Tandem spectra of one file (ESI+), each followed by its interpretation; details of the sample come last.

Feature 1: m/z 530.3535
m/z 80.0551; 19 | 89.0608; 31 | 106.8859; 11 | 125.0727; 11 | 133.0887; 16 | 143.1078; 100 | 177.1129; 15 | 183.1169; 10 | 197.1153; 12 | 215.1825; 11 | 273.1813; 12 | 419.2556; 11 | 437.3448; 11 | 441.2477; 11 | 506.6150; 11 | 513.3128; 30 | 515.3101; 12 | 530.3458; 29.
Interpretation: The ion is C24H52NO11+. A better scan would help confirm this. Eluted at 4.3 min.

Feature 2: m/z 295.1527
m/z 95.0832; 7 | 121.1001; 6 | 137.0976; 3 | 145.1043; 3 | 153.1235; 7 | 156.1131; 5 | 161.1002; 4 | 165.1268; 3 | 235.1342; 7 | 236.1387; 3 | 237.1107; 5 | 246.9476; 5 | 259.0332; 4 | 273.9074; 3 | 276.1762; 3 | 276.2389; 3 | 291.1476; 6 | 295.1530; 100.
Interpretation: Tentative composition C14H24NaO5+. A better scan would help confirm this. Eluted at 4.4 min.

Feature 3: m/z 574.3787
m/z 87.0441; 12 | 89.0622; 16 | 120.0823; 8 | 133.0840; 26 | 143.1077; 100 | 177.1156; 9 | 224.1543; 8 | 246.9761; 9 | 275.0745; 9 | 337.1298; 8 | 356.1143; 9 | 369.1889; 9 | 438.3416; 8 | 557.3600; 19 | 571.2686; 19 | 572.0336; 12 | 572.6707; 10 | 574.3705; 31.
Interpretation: Tentative composition C26H56NO12+. Eluted at 4.4 min.

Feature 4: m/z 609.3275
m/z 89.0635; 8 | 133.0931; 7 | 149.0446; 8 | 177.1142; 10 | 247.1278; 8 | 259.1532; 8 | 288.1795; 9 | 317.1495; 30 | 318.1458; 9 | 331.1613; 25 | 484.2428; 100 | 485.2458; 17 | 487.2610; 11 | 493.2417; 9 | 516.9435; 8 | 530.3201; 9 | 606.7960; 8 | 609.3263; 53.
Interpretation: Tentative composition C33H45N4O7+. A better scan would help confirm this. Eluted at 4.4 min.

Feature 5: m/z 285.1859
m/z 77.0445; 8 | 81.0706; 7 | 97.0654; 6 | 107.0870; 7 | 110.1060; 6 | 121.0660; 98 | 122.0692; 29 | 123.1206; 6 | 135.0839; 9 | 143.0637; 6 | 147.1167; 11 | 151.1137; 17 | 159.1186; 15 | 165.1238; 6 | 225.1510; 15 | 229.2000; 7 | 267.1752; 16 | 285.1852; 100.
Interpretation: Mass differences fit H2O to 267.1752. The ion is C19H25O2+. Eluted at 4.4 min.

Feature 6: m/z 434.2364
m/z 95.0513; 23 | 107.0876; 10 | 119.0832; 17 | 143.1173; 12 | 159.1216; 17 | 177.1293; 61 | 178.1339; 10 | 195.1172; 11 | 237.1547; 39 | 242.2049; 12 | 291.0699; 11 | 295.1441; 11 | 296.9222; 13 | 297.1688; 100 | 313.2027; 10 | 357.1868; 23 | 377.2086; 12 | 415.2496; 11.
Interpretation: The ion is C20H36NO9+. A better scan would help confirm this. Much of the strong signal is not assigned to this ion. Eluted at 4.6 min.

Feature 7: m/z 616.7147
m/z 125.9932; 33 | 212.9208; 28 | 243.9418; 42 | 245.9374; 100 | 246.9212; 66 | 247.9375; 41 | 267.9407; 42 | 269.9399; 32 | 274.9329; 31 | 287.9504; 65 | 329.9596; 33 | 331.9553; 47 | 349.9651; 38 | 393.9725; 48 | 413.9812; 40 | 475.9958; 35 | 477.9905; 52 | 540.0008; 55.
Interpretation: Likely inorganic or metal-containing ion. Eluted at 4.6 min.

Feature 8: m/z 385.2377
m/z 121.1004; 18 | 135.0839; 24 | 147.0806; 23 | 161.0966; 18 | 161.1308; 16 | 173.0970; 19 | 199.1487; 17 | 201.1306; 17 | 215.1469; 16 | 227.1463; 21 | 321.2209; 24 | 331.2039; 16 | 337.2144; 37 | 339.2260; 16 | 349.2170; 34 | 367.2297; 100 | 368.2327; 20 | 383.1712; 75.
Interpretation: Mass differences fit 2 H2O to 349.2170, 3 H2O to 331.2039, CH2O2 + H2O to 321.2209. The ion is C24H33O4+. Eluted at 4.6 min.

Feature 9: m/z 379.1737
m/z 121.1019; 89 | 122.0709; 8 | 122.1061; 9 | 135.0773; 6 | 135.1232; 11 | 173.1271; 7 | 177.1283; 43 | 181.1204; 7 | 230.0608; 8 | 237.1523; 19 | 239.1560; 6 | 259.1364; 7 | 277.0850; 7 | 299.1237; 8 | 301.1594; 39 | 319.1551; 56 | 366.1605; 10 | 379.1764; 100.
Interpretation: Tentative composition C20H27O7+. A better scan would help confirm this. Eluted at 4.6 min.

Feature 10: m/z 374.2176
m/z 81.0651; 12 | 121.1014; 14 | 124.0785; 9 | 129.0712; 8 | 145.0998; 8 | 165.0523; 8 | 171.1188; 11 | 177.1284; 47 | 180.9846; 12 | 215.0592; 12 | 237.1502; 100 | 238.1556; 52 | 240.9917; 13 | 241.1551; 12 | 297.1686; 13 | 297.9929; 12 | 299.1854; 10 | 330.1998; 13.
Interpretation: Mass differences fit C2H5NO2 to 299.1854. Tentative composition C18H32NO7+. Eluted at 4.6 min.

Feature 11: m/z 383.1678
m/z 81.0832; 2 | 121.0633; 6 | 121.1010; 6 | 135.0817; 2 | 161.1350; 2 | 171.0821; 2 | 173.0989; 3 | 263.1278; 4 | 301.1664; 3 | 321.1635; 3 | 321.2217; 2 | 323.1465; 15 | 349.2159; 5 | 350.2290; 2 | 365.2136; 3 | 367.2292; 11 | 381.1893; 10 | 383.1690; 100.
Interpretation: Mass differences fit C2H4O2 to 323.1465. Tentative composition C17H28NaO8+. A better scan would help confirm this. Eluted at 4.6 min.

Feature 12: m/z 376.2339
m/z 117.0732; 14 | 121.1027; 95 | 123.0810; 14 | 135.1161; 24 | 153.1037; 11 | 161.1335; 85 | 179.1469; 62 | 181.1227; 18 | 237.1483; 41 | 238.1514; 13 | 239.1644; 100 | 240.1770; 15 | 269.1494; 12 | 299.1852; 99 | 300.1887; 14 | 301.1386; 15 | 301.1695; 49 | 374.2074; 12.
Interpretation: The ion is C18H34NO7+. A better scan would help confirm this. Eluted at 4.7 min.

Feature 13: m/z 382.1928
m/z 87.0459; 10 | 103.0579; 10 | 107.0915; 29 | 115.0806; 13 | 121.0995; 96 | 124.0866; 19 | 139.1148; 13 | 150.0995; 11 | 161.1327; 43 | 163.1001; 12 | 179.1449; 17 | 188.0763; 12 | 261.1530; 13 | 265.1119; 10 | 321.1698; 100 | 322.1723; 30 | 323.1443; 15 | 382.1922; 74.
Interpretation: Tentative composition C18H30NaO7+. What was isolated is the M+1 isotope of that ion. Eluted at 4.7 min.

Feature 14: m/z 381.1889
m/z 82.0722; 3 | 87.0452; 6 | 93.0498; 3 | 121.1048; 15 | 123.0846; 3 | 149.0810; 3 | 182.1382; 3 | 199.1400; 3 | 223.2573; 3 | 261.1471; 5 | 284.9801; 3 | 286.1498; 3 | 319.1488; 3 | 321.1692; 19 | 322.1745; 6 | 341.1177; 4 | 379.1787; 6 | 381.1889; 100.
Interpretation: Tentative composition C18H30NaO7+. Eluted at 4.7 min.

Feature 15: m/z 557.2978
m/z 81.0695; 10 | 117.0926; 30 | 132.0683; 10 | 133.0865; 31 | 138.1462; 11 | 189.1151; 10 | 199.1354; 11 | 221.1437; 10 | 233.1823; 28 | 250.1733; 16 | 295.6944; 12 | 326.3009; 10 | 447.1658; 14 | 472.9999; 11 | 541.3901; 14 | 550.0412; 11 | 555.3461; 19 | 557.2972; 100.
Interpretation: Tentative composition C29H41N4O7+. This spectrum alone may not be enough to confirm it. Eluted at 4.8 min.

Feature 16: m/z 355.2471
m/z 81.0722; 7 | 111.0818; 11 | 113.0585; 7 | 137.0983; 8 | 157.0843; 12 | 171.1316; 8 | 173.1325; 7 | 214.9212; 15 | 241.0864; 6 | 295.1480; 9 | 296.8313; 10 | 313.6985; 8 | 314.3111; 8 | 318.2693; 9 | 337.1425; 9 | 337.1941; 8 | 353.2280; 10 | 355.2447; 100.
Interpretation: Tentative composition C18H36NaO5+. Another ion of the same compound would help confirm this. Eluted at 4.8 min.

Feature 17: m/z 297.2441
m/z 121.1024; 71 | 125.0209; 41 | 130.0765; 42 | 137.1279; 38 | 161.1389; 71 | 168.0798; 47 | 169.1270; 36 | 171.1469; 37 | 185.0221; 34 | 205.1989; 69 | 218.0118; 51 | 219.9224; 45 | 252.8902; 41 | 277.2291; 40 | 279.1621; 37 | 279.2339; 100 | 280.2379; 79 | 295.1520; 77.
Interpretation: Mass differences fit H2O to 279.2339. Tentative composition C18H33O3+. A better scan would help confirm this. Much of the strong signal is not assigned to this ion. Eluted at 4.8 min.

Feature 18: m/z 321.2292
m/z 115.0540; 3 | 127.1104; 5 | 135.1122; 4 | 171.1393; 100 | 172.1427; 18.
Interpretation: Tentative composition C16H33O6+. A better scan would help confirm this. Eluted at 4.8 min.

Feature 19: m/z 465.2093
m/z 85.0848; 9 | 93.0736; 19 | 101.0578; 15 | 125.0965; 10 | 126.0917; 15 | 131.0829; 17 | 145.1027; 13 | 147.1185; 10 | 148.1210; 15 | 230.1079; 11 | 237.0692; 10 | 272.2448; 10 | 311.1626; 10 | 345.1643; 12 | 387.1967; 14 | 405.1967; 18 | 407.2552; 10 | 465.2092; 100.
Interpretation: Tentative composition C22H34NaO9+. A better scan would help confirm this. Eluted at 4.8 min.

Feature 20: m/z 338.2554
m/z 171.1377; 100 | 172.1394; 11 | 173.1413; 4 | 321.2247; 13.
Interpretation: Tentatively 2-[2-[2-(2-hydroxyethoxy)ethoxy]ethoxy]ethyl octanoate, CCCCCCCC(=O)OCCOCCOCCOCCO (C16H32O6, [M+NH4]+). Likely class: Fatty Acyls. Eluted at 4.9 min.
Chance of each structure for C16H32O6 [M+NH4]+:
  2-[2-[2-(2-hydroxyethoxy)ethoxy]ethoxy]ethyl octanoate, CCCCCCCC(=O)OCCOCCOCCOCCO: 69%
  CCCCC(CC)C(=O)OCCOCCOCCOCCO: 4%
  something else: 27%

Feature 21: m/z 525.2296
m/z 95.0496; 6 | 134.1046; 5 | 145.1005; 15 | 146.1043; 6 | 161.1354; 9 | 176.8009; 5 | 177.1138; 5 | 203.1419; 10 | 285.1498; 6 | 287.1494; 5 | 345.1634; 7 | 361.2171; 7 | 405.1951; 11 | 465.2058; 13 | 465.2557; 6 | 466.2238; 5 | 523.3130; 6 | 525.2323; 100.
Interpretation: Mass differences fit C2H4O2 to 465.2058, C6H12O6 to 345.1634. Tentative composition C24H38NaO11+. A better scan would help confirm this. Eluted at 4.9 min.

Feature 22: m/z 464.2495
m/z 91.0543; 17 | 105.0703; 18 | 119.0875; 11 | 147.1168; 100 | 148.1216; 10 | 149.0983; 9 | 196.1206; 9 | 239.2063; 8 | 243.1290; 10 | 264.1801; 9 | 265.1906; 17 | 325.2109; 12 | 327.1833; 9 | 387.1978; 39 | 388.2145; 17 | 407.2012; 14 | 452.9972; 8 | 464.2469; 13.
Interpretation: Likely formula C21H34O10 ([M+NH4]+, ion C21H38NO10+). A better scan would help confirm this. Eluted at 4.9 min.

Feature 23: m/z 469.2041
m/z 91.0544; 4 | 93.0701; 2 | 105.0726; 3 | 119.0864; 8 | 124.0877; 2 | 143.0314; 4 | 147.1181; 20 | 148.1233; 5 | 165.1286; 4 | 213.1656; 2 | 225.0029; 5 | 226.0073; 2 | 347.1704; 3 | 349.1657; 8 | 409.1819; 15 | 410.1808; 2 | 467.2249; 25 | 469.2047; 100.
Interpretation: Mass differences fit C2H4O2 to 409.1819. Tentative composition C21H34NaO10+. A better scan would help confirm this. Eluted at 4.9 min.

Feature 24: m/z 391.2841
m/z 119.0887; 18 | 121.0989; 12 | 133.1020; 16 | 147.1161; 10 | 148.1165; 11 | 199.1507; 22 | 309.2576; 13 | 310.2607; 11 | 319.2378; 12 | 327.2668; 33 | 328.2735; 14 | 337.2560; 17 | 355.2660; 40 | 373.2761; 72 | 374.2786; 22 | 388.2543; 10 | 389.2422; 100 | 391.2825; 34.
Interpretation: Mass differences fit CH2O2 + H2O to 327.2668. The ion is C24H39O4+. A better scan would help confirm this. Eluted at 4.9 min.

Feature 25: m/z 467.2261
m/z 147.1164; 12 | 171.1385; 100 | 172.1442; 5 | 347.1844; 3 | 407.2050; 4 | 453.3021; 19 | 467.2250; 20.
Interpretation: Tentative composition C22H36NaO9+. A better scan would help confirm this. Eluted at 4.9 min.

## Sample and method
Source: Homo sapiens
Mass spectrometer: maXis impact HD
Run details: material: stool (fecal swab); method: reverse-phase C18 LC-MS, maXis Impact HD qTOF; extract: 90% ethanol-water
Dataset: American Gut Phase 1 - Metabolomics
Keywords: human, stool, fecal, metabolome
Repository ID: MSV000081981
